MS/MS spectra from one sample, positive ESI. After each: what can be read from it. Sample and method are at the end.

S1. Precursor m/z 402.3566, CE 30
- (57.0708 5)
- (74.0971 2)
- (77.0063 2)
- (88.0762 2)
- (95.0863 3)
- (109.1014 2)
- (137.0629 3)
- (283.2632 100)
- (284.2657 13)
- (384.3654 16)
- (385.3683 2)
Best ion formula, uncertain: C23H48NO4+. It comes off at 971 s.
Peaks:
  57.0708 = C4H9+
  283.2632 = C18H35O2+ loss of C5H13NO2

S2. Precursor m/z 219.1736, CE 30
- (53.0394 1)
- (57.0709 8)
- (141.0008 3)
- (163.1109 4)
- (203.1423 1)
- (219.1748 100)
Ion C15H23O+, likely [M+H]+ of C15H22O; structure open. A better scan would help confirm this. It comes off at 972 s.
Candidates, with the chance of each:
  3,5-Di-tert-butylbenzaldehyde, CC(C)(C)c1cc(C=O)cc(C(C)(C)C)c1 as [M+H]+ 31%
  3,5-Di-tert-butyl-4-hydroxybenzyl alcohol, CC(C)(C)c1cc(CO)cc(C(C)(C)C)c1O as [M+H-H2O]+ 7%
  other 62%
Peaks:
  53.0394 = C4H5+ loss of C11H18O
  57.0709 = C4H9+ loss of C11H14O
  219.1748 = C15H23O+ precursor

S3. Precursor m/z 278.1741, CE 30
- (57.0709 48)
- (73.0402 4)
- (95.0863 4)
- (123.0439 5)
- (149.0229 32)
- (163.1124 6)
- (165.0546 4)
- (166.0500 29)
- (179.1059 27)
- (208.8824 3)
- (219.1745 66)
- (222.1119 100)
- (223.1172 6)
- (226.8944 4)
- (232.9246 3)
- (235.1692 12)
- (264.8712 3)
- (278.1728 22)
Best ion formula, uncertain: C16H24NO3+. It comes off at 972 s.
Peaks:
  57.0709 = C4H9+
  123.0439 = C7H7O2+ loss of C9H17NO
  149.0229 = C8H5O3+ loss of C8H19N
  163.1124 = C11H15O+ loss of C5H9NO2
  166.0500 = C8H8NO3+ loss of C8H16
  219.1745 = C15H23O+ loss of CHNO2
  235.1692 = C15H23O2+ loss of HNCO
  278.1728 = C16H24NO3+ precursor

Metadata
Source: Homo sapiens
Instrument: Agilent 6545 QTOF
Strain: MDA-MB-231
Material: breast cancer cells
Genotype: control (empty vector)
Extract: 80% methanol
This injection: chromatography: Reversed phase; Agilent InfityLab Poroshell 120 SB-C18 (100 x 2.1mm, 2.7um)
Title: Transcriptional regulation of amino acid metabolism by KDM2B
